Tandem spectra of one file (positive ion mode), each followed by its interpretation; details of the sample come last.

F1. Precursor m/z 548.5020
107.0503;18% 149.0598;37%(C9H9O2+) 163.1118;5%(C11H15O+) 167.0704;22%(C9H11O3+) 205.1205;3% 313.2401;4% 317.1073;1% 419.3517;96%(C27H47O3+) 475.4130;100%(C31H55O3+ (loss of C4H11N)) 488.2381;1% 489.2546;8% 531.4783;14%(C35H63O3+ (loss of NH3)) 548.5050;83%(C35H66NO3+ precursor)
ID: Likely Irganox 1076, CCCCCCCCCCCCCCCCCCOC(=O)CCc1cc(C(C)(C)C)c(O)c(C(C)(C)C)c1 or a close isomer (C35H62O3, [M+NH4]+). Retention time: 938 s.
Possible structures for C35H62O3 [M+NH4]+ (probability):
Irganox 1076, CCCCCCCCCCCCCCCCCCOC(=O)CCc1cc(C(C)(C)C)c(O)c(C(C)(C)C)c1 39%
octadecyl 3-(2,3-ditert-butyl-4-hydroxyphenyl)propanoate, CCCCCCCCCCCCCCCCCCOC(=O)CCc1ccc(O)c(C(C)(C)C)c1C(C)(C)C 3%
something else 58%

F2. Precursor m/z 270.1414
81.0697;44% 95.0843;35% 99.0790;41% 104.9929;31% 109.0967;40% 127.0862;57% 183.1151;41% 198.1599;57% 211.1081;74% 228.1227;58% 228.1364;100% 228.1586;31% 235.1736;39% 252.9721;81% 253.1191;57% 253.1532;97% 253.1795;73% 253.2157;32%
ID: By mass alone: 81.0697 C6H9+. No confident formula. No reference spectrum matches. Retention time: 943 s.

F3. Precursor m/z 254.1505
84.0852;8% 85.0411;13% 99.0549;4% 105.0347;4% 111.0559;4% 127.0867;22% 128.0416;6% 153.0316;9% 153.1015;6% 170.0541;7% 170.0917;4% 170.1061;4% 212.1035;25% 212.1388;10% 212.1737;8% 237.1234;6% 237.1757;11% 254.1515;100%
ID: Mass differences fit NH3 to 237.1234, C2H2O to 212.1388, C3H6 to 212.1035. By mass alone: 111.0559 C5H7N2O+, 99.0549 C4H7N2O+. No confident formula. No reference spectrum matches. Retention time: 985 s.

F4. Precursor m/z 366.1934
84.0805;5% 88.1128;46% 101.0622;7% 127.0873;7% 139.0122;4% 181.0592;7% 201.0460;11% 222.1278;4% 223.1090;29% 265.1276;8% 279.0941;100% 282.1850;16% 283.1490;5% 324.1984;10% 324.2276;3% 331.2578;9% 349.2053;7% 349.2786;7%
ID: By mass alone: 127.0873 C6H11N2O+, 88.1128 C5H14N+. No confident formula. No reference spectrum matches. Retention time: 990 s.

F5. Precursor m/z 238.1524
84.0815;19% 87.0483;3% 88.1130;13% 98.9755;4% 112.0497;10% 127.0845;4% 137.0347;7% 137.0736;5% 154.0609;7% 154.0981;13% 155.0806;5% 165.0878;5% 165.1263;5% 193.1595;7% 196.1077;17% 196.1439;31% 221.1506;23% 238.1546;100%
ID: By mass alone: 112.0497 C4H6N3O+, 88.1130 C5H14N+, 84.0815 C5H10N+. Commonly read as 84.0815 (lysine or pipecolate immonium), though other structures fit. No confident formula. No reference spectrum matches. Retention time: 994 s.

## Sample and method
Source: Homo sapiens
Sample metadata: material: plasma
Dataset: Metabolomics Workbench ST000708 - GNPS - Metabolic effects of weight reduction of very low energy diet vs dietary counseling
Keywords: Metabolomics Workbench, ST000708, MS analysis
Repository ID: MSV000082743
